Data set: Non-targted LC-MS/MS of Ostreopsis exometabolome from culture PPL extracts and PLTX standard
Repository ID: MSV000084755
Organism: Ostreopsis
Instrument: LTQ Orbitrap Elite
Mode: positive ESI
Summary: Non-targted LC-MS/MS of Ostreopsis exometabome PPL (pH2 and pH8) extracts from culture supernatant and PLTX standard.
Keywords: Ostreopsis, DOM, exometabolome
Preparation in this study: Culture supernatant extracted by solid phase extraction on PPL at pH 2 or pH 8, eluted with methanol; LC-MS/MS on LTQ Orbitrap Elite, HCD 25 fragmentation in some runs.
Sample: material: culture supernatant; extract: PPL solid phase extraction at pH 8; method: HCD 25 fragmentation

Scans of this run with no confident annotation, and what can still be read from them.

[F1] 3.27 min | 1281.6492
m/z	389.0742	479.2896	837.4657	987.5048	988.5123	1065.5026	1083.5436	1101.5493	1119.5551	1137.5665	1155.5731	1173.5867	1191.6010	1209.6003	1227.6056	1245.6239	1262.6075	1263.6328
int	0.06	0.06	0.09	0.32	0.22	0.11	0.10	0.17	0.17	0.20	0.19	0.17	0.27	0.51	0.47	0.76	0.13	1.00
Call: Best ion formula, uncertain: C56H93N14O18S+. Class: Peptidomimetics.
Possible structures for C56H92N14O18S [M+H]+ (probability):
- 17% Imacidin C, CC(C)CCCCCCCC(O)CC(=O)NC(CS(=O)(=O)O)C(=O)NC(CC(C)C)C(=O)NCCCC(=O)NC(Cc1cnc[nH]1)C(=O)NC(C)C(=O)NC(C(=O)NC1C(O)=NC(Cc2cnc[nH]2)C(O)=NC(C)C(O)=NC(C(C)O)C(=O)OC1C)C(C)O
- 13% CC(C)CCCCCCCC(O)CC(=O)NC(CS(=O)(=O)O)C(=O)NC(CC(C)C)C(=O)NCCCC(=O)NC(Cc1cnc[nH]1)C(=O)NC(C)C(=O)NC1C(=O)NC(C(C)O)C(=O)NC(Cc2cnc[nH]2)C(=O)NC(C)C(=O)NC(C(C)O)C(=O)OC1C
- 70% something else
Peak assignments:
- 1227.6056 C52H87N14O18S+ (loss of C4H6)
- 1245.6239 C56H89N14O16S+ (loss of 2 H2O)
- 1263.6328 C56H91N14O17S+ (loss of H2O)

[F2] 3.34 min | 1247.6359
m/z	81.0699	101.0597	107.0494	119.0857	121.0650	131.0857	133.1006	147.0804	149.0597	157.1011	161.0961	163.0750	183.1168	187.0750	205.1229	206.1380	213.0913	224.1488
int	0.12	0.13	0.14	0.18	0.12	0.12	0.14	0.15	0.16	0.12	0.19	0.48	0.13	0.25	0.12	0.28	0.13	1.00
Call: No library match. No confident formula. By mass alone: 157.1011 C12H13+, 131.0857 C10H11+, 121.0650 C8H9O+, 119.0857 C9H11+, 107.0494 C7H7O+, 101.0597 C5H9O2+, 81.0699 C6H9+.

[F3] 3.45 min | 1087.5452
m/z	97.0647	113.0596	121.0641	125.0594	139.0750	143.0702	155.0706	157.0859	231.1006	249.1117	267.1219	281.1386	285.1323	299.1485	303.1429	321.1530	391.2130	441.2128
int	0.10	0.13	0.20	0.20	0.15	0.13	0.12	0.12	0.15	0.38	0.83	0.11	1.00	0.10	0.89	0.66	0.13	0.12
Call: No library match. No confident formula. By mass alone: 157.0859 C8H13O3+, 155.0706 C8H11O3+, 143.0702 C7H11O3+, 125.0594 C7H9O2+, 113.0596 C6H9O2+, 97.0647 C6H9O+.

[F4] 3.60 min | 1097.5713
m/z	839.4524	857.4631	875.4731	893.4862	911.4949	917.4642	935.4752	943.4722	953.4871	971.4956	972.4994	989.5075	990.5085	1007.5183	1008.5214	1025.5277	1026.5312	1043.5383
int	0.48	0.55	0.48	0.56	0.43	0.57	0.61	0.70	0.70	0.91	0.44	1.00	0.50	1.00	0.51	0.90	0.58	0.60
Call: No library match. No confident formula. Losses from the precursor: 3 H2O to 1043.5383.

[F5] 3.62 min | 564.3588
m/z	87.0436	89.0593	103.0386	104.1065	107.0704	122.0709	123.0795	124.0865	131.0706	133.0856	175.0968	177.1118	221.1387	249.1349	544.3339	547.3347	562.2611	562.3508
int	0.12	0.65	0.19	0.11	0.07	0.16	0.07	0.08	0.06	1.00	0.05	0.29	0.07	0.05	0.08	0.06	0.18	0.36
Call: [M+NH4]+ of C24H50O13, probably dodecaethylene glycol, OCCOCCOCCOCCOCCOCCOCCOCCOCCOCCOCCOCCO. Class: Organooxygen compounds.
Possible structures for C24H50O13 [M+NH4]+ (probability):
- 89% dodecaethylene glycol, OCCOCCOCCOCCOCCOCCOCCOCCOCCOCCOCCOCCO
- 11% something else
Peak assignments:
- 87.0436 C4H7O2+
- 89.0593 C4H9O2+ from *CCOCCO
- 103.0386 C4H7O3+
- 107.0704 C4H11O3+ from *OCCOCCO
- 123.0795 C8H11O+
- 131.0706 C6H11O3+
- 175.0968 C8H15O4+
- 177.1118 C8H17O4+ from *CCOCCOCCOCCO
- 221.1387 C10H21O5+ from *CCOCCOCCOCCOCCO

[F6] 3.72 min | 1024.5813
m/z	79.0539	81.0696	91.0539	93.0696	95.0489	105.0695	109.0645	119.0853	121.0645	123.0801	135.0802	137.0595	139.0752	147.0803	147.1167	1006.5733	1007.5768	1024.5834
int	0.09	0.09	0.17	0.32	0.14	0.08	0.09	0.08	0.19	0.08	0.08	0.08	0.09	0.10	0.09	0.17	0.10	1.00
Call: Best ion formula, uncertain: C53H86NO18+.
Peak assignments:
- 79.0539 C6H7+
- 81.0696 C6H9+
- 91.0539 C7H7+
- 93.0696 C7H9+
- 95.0489 C6H7O+
- 105.0695 C8H9+
- 109.0645 C7H9O+
- 119.0853 C9H11+
- 121.0645 C8H9O+
- 123.0801 C8H11O+
- 135.0802 C9H11O+
- 137.0595 C8H9O2+
- 139.0752 C8H11O2+
- 147.0803 C10H11O+
- 147.1167 C11H15+
- 1006.5733 C53H84NO17+ (loss of H2O)
- 1007.5768 C53H85NO17+•
- 1024.5834 precursor

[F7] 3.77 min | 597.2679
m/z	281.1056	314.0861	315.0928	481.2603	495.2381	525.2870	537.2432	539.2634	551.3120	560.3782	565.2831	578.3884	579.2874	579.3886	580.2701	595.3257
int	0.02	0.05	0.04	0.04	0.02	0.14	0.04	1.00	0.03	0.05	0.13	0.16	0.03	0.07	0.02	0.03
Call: Best ion formula, uncertain: C31H42NaO10+.

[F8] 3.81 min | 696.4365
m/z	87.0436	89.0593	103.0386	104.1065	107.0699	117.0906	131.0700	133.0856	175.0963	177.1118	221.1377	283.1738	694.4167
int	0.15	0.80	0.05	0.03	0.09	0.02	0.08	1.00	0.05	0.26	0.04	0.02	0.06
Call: [M+NH4]+ of C30H62O16, probably HO-PEG15-OH, OCCOCCOCCOCCOCCOCCOCCOCCOCCOCCOCCOCCOCCOCCOCCO.
Possible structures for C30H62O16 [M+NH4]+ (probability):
- 88% HO-PEG15-OH, OCCOCCOCCOCCOCCOCCOCCOCCOCCOCCOCCOCCOCCOCCOCCO
- 12% something else
Peak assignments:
- 87.0436 C4H7O2+
- 89.0593 C4H9O2+ from *CCOCCO
- 103.0386 C4H7O3+
- 107.0699 C4H11O3+ from *OCCOCCO
- 131.0700 C6H11O3+
- 175.0963 C8H15O4+
- 177.1118 C8H17O4+ from *CCOCCOCCOCCO
- 221.1377 C10H21O5+ from *CCOCCOCCOCCOCCO

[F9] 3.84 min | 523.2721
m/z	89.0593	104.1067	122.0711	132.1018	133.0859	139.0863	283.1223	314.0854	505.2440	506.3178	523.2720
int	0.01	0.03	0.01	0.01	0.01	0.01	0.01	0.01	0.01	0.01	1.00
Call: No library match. No confident formula. By mass alone: 139.0863 C7H11N2O+, 132.1018 C6H14NO2+, 122.0711 C6H8N3+, 104.1067 C5H14NO+, 89.0593 C4H9O2+. Often a marker: 104.1067 (choline), 89.0593 (polyethylene glycol unit); isomers are possible.

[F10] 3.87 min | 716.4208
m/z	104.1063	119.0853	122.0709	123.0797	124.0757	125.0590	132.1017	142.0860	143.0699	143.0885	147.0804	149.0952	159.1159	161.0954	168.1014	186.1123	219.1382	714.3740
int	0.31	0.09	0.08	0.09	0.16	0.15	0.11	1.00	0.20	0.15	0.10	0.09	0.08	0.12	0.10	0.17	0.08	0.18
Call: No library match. Ranked ion formulas (unconfirmed): C36H62NO13+, score 0.46. By mass alone: 159.1159 C12H15+, 142.0860 C7H12NO2+, 132.1017 C6H14NO2+, 124.0757 C7H10NO+, 122.0709 C6H8N3+, 119.0853 C9H11+, 104.1063 C5H14NO+. Often a marker: 104.1063 (choline); isomers are possible.

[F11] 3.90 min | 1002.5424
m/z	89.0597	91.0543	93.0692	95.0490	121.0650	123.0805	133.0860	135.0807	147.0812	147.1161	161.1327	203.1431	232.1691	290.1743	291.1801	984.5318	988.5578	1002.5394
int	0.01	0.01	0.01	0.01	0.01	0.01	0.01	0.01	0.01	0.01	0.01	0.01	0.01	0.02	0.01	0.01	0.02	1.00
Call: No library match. No confident formula. Losses from the precursor: H2O to 984.5318. By mass alone: 161.1327 C12H17+, 147.1161 C11H15+, 135.0807 C9H11O+, 123.0805 C8H11O+, 121.0650 C8H9O+, 95.0490 C6H7O+, 93.0692 C7H9+, 91.0543 C7H7+, 89.0597 C4H9O2+. Often a marker: 91.0543 (benzyl or tropylium), 89.0597 (polyethylene glycol unit); isomers are possible.

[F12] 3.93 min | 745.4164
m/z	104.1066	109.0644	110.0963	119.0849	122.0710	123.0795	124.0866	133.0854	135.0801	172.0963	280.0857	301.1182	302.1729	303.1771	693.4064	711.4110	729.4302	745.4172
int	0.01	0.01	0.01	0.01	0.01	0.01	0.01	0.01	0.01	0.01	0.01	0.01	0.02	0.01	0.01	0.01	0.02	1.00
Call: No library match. No confident formula. By mass alone: 124.0866 C6H10N3+, 122.0710 C6H8N3+, 119.0849 C9H11+, 110.0963 C7H12N+, 104.1066 C5H14NO+. Often a marker: 104.1066 (choline); isomers are possible.

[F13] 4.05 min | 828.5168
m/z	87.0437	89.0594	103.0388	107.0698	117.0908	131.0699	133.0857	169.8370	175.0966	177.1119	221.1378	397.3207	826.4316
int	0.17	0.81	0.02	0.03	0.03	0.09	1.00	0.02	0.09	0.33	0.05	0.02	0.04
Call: Tentatively OCCOCCOCCOCCOCCOCCOCCOCCOCCOCCOCCOCCOCCOCCOCCOCCOCCOCCO (C36H74O19, [M+NH4]+). Class: Organooxygen compounds.
Possible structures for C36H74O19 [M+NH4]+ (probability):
- 69% OCCOCCOCCOCCOCCOCCOCCOCCOCCOCCOCCOCCOCCOCCOCCOCCOCCOCCO
- 31% something else
Peak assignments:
- 87.0437 C4H7O2+
- 89.0594 C4H9O2+
- 131.0699 C6H11O3+
- 175.0966 C8H15O4+
- 177.1119 C8H17O4+
- 221.1378 C10H21O5+

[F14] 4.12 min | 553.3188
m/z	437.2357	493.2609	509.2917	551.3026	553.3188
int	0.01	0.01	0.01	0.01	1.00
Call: Likely formula C24H50O12 ([M+Na]+, ion C24H50NaO12+). Class: Organooxygen compounds. This ion alone may not settle the call.
Peak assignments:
- 437.2357 C18H38NaO10+
- 493.2609 C21H42NaO11+ (loss of C3H8O)
- 509.2917 C22H46NaO11+ (loss of C2H4O)
- 553.3188 precursor

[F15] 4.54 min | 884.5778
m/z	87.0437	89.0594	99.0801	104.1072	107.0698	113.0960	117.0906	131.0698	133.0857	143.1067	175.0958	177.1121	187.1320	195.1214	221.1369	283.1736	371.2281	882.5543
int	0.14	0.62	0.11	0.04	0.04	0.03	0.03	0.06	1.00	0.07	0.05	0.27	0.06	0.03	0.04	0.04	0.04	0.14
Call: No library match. No confident formula. By mass alone: 143.1067 C8H15O2+, 89.0594 C4H9O2+, 87.0437 C4H7O2+. Often a marker: 89.0594 (polyethylene glycol unit); isomers are possible.

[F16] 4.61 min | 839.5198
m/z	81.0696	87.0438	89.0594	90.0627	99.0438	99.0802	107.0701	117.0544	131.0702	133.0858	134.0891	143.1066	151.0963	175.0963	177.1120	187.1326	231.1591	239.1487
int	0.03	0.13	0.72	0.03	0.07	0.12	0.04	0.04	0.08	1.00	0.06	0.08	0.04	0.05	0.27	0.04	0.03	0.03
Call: Best ion formula, uncertain: C38H79O19+.
Possible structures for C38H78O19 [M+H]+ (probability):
- 5% OCCOCCOCCOCCOCCOCCOCCOCCOCCCCOCCOCCOCCOCCOCCOCCOCCOCCOCCO
- 5% CCC(CO)(COCCOCCOCCOCCOCCOCCOCCOCCO)COCCOCCOCCOCCOCCOCCOCCOCCO (in silico)
- 90% something else
Peak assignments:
- 87.0438 C4H7O2+
- 89.0594 C4H9O2+
- 99.0438 C5H7O2+
- 99.0802 C6H11O+
- 107.0701 C4H11O3+
- 131.0702 C6H11O3+
- 143.1066 C8H15O2+
- 175.0963 C8H15O4+
- 177.1120 C8H17O4+
- 187.1326 C10H19O3+

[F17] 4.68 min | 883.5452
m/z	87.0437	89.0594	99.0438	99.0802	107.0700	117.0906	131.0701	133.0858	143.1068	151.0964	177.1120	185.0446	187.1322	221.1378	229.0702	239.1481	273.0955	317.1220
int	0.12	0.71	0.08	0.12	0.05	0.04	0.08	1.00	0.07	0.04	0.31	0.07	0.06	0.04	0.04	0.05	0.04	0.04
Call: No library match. No confident formula. By mass alone: 143.1068 C8H15O2+, 131.0701 C6H11O3+, 99.0438 C5H7O2+, 89.0594 C4H9O2+, 87.0437 C4H7O2+. Often a marker: 89.0594 (polyethylene glycol unit); isomers are possible.

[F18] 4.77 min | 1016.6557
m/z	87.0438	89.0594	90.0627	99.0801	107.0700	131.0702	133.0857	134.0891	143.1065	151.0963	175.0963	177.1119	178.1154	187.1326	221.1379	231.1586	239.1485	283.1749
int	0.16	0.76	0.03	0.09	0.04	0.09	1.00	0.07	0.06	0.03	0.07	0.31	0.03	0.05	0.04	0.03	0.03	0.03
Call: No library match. No confident formula. By mass alone: 143.1065 C8H15O2+, 131.0702 C6H11O3+, 89.0594 C4H9O2+, 87.0438 C4H7O2+. Often a marker: 89.0594 (polyethylene glycol unit); isomers are possible.

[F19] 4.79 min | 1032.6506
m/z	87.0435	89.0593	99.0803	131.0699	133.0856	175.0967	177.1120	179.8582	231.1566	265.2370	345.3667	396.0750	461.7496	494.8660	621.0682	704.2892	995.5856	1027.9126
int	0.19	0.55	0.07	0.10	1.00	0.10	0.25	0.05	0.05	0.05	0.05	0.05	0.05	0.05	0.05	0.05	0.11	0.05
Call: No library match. No confident formula. By mass alone: 99.0803 C6H11O+, 89.0593 C4H9O2+, 87.0435 C4H7O2+. Often a marker: 89.0593 (polyethylene glycol unit); isomers are possible.

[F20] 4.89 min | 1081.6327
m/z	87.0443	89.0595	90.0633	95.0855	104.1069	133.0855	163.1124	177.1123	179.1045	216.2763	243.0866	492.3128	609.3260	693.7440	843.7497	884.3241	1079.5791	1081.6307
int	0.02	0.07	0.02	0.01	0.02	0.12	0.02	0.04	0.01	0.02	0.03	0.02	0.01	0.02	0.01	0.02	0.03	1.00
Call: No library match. No confident formula. By mass alone: 104.1069 C5H14NO+, 95.0855 C7H11+, 89.0595 C4H9O2+, 87.0443 C4H7O2+. Often a marker: 104.1069 (choline), 89.0595 (polyethylene glycol unit); isomers are possible.

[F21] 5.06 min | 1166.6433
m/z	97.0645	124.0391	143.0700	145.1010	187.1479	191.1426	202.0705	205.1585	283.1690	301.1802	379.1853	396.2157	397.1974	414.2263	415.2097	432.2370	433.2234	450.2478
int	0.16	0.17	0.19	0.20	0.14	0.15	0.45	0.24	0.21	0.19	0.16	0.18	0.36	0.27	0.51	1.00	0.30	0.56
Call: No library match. No confident formula. By mass alone: 145.1010 C11H13+, 143.0700 C7H11O3+, 124.0391 C6H6NO2+.

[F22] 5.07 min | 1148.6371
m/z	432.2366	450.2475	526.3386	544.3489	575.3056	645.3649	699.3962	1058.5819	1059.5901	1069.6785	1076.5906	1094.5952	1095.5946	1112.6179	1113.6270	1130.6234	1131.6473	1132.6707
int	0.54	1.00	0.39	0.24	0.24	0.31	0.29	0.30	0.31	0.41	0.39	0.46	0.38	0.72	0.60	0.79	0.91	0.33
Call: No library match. No confident formula. Losses from the precursor: H2O to 1130.6234, 2 H2O to 1112.6179.

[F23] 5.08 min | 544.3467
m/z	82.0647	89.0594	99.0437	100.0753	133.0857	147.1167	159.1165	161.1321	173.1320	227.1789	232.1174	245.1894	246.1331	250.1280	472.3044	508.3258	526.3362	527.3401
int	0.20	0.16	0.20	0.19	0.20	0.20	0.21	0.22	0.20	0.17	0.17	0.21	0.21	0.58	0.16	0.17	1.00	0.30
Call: Best ion formula, uncertain: C28H50NO9+. This ion alone may not settle the call.
Peak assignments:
- 82.0647 C5H8N+
- 89.0594 C4H9O2+
- 99.0437 C5H7O2+
- 100.0753 C5H10NO+
- 147.1167 C11H15+
- 159.1165 C12H15+
- 161.1321 C12H17+
- 173.1320 C13H17+
- 227.1789 C17H23+
- 232.1174 C10H18NO5+
- 245.1894 C17H25O+
- 246.1331 C11H20NO5+
- 250.1280 C10H20NO6+
- 472.3044 C28H42NO5+ (loss of H8O4)
- 508.3258 C28H46NO7+ (loss of 2 H2O)
- 526.3362 C28H48NO8+ (loss of H2O)

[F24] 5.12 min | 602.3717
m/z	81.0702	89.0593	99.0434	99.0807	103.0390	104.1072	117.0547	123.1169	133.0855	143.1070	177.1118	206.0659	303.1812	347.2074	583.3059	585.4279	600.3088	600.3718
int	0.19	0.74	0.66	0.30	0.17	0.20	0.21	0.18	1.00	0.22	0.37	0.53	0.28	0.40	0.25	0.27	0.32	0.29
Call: Best ion formula, uncertain: C27H56NO13+. This scan alone may not settle the call.
Peak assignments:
- 81.0702 C6H9+
- 89.0593 C4H9O2+
- 99.0434 C5H7O2+
- 99.0807 C6H11O+
- 103.0390 C4H7O3+
- 117.0547 C5H9O3+
- 123.1169 C9H15+
- 143.1070 C8H15O2+
- 177.1118 C8H17O4+
- 206.0659 C7H12NO6+
- 303.1812 C15H27O6+

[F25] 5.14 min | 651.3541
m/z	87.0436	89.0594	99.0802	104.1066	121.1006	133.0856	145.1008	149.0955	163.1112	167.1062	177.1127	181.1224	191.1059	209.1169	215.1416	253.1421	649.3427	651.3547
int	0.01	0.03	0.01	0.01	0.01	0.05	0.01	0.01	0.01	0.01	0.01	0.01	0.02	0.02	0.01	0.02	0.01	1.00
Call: Likely formula C29H56O14 ([M+Na]+, ion C29H56NaO14+). This ion alone may not settle the call.
Peak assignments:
- 87.0436 C4H7O2+
- 89.0594 C4H9O2+
- 99.0802 C6H11O+
- 121.1006 C9H13+
- 145.1008 C11H13+
- 149.0955 C10H13O+
- 163.1112 C11H15O+
- 167.1062 C10H15O2+
- 177.1127 C8H17O4+
- 181.1224 C11H17O2+
- 191.1059 C12H15O2+
- 209.1169 C12H17O3+
- 215.1416 C15H19O+
- 253.1421 C14H21O4+
- 651.3547 precursor
